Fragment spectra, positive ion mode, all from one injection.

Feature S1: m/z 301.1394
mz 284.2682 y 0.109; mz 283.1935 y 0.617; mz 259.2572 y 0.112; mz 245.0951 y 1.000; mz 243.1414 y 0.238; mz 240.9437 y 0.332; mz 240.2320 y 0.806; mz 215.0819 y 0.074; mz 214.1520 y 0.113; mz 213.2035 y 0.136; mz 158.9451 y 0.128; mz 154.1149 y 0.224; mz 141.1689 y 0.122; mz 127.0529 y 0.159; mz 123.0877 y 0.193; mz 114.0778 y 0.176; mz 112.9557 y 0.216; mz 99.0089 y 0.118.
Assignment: Best ion formula, uncertain: C16H22NaO4+. This ion alone may not settle the call. Elutes at 26.5 min.

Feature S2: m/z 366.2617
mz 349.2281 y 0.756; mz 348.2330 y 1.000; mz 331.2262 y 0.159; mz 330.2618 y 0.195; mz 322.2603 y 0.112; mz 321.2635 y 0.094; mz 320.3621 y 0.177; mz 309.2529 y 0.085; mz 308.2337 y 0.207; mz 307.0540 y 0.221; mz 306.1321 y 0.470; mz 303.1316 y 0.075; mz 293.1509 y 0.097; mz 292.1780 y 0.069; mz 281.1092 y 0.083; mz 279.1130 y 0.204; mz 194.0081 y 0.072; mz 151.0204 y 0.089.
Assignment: Neutral losses: H2O + NH3 to 331.2262. Elutes at 26.6 min.

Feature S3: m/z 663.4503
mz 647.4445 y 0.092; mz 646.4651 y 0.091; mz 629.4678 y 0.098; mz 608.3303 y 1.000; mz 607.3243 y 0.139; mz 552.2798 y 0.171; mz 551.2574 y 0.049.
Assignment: Ion formula C42H64O4P+; adduct and structure open. A better scan would help confirm this. Some main peaks are unassigned, so the spectrum may be mixed. Elutes at 26.7 min.

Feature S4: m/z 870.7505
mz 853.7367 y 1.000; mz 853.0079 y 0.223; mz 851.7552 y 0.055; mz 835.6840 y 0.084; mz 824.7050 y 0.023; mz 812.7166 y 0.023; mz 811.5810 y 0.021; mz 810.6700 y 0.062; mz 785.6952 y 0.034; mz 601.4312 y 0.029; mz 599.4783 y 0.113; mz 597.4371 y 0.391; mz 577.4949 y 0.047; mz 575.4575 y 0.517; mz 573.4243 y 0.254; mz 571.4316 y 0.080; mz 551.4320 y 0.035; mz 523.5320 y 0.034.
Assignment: Best ion formula, uncertain: C55H100NO6+. Elutes at 26.9 min.

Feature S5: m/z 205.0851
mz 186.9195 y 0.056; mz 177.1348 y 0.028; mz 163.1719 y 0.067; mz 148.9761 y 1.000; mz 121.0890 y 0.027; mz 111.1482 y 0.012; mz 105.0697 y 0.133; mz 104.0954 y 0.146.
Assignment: Best ion formula, uncertain: C12H13O3+. A better scan would help confirm this. Some main peaks are unassigned, so the spectrum may be mixed. Elutes at 26.9 min.

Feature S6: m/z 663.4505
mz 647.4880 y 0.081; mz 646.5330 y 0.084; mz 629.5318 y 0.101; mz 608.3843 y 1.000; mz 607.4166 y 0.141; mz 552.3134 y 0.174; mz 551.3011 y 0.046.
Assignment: Ion formula C42H64O4P+; adduct and structure open. A better scan would help confirm this. Some main peaks are unassigned, so the spectrum may be mixed. Elutes at 27.1 min.

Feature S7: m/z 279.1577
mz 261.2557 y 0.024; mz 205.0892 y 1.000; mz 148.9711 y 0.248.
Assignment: Ion formula C16H23O4+; adduct and structure open. A better scan would help confirm this. Some main peaks are unassigned, so the spectrum may be mixed. Elutes at 27.1 min.

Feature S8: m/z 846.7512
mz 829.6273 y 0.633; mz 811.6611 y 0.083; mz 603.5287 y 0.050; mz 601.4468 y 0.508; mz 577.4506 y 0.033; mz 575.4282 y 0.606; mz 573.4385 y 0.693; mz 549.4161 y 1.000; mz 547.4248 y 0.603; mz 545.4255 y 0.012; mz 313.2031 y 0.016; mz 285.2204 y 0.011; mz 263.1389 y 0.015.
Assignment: Ion formula C53H100NO6+; adduct and structure open. A better scan would help confirm this. Some main peaks are unassigned, so the spectrum may be mixed. Elutes at 27.2 min.

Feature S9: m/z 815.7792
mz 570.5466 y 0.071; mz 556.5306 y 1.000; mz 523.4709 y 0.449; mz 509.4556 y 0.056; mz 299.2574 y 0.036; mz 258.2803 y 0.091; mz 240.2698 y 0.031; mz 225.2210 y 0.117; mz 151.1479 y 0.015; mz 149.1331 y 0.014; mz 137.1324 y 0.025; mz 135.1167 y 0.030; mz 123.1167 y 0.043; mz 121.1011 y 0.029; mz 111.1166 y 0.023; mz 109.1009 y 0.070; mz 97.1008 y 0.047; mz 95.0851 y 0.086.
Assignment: Fragments with one fitting formula: 109.1009 C8H13+, 95.0851 C7H11+. Elutes at 27.3 min.

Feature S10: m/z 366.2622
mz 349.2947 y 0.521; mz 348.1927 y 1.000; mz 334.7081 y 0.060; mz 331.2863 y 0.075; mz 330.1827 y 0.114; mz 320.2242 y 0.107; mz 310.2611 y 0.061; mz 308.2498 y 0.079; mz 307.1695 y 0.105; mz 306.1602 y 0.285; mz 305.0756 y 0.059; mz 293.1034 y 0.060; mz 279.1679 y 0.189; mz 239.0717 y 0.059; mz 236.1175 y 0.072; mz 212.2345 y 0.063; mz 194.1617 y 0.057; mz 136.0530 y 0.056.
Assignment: Best ion formula, uncertain: C21H36NO4+. A better scan would help confirm this. Some main peaks are unassigned, so the spectrum may be mixed. Elutes at 27.4 min.

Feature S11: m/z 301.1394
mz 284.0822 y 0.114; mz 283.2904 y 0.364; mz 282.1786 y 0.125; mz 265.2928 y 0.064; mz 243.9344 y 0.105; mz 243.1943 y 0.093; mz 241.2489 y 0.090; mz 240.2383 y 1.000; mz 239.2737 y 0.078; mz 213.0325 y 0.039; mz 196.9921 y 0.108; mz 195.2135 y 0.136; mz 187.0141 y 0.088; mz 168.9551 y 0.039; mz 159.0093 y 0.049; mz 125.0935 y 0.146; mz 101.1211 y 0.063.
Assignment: Best ion formula, uncertain: C16H22NaO4+. A better scan would help confirm this. Elutes at 27.5 min.

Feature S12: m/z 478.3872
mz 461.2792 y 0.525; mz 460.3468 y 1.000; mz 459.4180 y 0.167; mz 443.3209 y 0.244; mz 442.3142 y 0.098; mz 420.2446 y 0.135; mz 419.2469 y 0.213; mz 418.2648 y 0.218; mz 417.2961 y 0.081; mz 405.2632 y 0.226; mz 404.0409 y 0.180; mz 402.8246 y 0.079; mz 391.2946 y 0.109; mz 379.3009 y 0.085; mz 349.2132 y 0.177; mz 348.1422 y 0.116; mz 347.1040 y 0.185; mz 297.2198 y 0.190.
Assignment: Best ion formula, uncertain: C29H52NO4+. Some main peaks are unassigned, so the spectrum may be mixed. Elutes at 27.5 min.

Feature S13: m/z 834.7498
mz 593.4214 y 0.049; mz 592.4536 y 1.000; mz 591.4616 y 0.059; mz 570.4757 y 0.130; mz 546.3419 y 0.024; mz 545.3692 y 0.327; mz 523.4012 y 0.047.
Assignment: Best ion formula, uncertain: C52H100NO6+. A better scan would help confirm this. Some main peaks are unassigned, so the spectrum may be mixed. Elutes at 27.7 min.

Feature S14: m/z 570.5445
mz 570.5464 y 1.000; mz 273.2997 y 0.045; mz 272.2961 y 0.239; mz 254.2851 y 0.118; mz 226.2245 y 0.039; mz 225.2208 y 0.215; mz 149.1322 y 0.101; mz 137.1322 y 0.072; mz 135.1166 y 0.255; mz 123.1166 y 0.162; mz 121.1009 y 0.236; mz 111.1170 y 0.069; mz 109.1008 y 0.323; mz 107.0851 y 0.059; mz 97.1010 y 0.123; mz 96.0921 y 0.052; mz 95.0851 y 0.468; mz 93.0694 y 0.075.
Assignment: Tentative formulas, best first: C35H72NO4+ 0.53. If C35H72NO4+: fragment formulas: 225.2208 C15H29O+, 149.1322 C11H17+, 137.1322 C10H17+, 135.1166 C10H15+, 123.1166 C9H15+, 121.1009 C9H13+, 111.1170 C8H15+, 109.1008 C8H13+, 107.0851 C8H11+, 97.1010 C7H13+, 95.0851 C7H11+, 93.0694 C7H9+. Elutes at 27.7 min.

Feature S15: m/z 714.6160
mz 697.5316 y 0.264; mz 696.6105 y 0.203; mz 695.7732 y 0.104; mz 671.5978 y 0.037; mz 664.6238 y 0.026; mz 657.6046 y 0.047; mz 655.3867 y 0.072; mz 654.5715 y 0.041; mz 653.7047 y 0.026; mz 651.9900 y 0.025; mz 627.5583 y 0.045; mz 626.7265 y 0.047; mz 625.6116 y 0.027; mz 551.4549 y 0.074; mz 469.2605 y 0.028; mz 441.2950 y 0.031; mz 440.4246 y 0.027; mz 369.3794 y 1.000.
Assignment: Best ion formula, uncertain: C49H80NO2+. A better scan would help confirm this. Some main peaks are unassigned, so the spectrum may be mixed. Elutes at 27.8 min.

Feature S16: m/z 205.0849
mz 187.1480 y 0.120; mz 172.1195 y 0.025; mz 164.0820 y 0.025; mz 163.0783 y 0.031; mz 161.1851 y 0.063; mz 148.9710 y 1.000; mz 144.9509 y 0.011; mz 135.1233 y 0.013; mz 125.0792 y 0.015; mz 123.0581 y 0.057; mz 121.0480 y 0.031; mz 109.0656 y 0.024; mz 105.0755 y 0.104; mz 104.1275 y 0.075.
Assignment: Best ion formula, uncertain: C12H13O3+. A better scan would help confirm this. Some main peaks are unassigned, so the spectrum may be mixed. Elutes at 27.9 min.

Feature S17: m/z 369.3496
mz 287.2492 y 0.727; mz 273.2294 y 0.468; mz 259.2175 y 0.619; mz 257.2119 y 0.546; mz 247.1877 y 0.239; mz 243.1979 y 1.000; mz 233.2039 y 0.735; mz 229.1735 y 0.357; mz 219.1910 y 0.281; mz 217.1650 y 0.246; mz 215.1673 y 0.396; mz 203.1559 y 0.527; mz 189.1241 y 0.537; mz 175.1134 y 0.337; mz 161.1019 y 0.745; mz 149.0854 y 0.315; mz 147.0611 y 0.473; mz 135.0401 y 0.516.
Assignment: Ion formula C27H45+; adduct and structure open. A better scan would help confirm this. Some main peaks are unassigned, so the spectrum may be mixed. Elutes at 27.9 min.

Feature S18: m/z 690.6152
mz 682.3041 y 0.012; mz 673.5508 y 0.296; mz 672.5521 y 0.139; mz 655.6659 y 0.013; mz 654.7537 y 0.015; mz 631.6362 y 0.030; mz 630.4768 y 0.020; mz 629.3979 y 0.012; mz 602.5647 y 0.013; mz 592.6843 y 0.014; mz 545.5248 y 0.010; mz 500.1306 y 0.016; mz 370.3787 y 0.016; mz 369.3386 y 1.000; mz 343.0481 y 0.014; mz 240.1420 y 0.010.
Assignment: Best ion formula, uncertain: C47H80NO2+. A better scan would help confirm this. (p = 0.72). Elutes at 28.0 min.
Assigned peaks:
  369.3386: C26H43N+•

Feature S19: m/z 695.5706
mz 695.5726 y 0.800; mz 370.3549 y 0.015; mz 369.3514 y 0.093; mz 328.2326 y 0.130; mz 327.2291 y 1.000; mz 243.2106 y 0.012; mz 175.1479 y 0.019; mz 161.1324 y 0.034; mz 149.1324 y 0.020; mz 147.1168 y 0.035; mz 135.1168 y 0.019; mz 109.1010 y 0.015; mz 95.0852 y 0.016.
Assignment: Likely the lipid CE 20:4 (C47H76O2, [M+Na]+). (p = 0.80). Elutes at 28.0 min.
Assigned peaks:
  327.2291: C20H32NaO2+
  369.3514: C27H45+
  695.5726: C47H76NaO2+ precursor

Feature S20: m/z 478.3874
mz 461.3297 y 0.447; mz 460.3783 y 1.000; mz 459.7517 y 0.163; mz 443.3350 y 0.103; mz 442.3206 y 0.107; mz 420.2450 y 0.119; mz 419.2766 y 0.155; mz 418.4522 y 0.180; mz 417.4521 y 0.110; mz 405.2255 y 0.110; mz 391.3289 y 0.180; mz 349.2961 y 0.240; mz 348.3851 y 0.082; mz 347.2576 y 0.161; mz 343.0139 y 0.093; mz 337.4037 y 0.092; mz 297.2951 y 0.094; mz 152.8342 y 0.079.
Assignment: Ion formula C29H52NO4+; adduct and structure open. Elutes at 28.0 min.

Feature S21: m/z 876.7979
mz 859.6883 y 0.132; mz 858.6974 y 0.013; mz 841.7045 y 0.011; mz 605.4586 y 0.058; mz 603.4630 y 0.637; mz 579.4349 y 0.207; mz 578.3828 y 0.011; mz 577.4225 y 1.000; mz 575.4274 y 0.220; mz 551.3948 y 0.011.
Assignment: Ion formula C55H106NO6+; adduct and structure open. A better scan would help confirm this. Some main peaks are unassigned, so the spectrum may be mixed. Elutes at 28.2 min.

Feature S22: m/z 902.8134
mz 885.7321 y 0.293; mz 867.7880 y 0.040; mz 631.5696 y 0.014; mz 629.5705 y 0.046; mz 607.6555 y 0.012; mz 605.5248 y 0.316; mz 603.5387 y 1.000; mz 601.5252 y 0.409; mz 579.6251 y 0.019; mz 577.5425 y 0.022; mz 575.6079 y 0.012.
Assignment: Ion formula C57H108NO6+; adduct and structure open. A better scan would help confirm this. Elutes at 28.2 min.

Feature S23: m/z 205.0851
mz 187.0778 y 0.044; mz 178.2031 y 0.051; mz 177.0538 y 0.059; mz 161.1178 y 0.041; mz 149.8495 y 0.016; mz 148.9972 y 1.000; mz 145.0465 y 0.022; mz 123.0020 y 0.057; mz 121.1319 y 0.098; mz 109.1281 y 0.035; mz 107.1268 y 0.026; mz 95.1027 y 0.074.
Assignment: Ion formula C12H13O3+; adduct and structure open. A better scan would help confirm this. Some main peaks are unassigned, so the spectrum may be mixed. Elutes at 28.3 min.

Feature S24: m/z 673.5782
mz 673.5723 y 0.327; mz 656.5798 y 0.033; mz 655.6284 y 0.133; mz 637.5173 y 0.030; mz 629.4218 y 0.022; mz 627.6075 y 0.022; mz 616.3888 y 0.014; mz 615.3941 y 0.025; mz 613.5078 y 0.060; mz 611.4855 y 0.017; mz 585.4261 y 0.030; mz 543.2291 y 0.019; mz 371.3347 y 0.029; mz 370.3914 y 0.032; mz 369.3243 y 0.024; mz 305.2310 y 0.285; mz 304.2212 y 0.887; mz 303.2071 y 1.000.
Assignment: Ion formula C45H76NaO2+; adduct and structure open. The selected precursor is its M+2 isotope peak. Elutes at 28.4 min.

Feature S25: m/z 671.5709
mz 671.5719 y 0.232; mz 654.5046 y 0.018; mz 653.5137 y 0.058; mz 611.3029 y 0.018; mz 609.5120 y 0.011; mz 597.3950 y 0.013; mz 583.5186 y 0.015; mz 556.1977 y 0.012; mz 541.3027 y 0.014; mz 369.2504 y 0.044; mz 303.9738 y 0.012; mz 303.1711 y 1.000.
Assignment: A weak lead: CE 18:2, C45H76O2, [M+Na]+. A better scan would help confirm this. (p = 0.54). Elutes at 28.5 min.
Assigned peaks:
  303.1711: C20H24NaO+
  671.5719: C45H76NaO2+ precursor

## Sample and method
MS platform: LTQ Velos ETD
Run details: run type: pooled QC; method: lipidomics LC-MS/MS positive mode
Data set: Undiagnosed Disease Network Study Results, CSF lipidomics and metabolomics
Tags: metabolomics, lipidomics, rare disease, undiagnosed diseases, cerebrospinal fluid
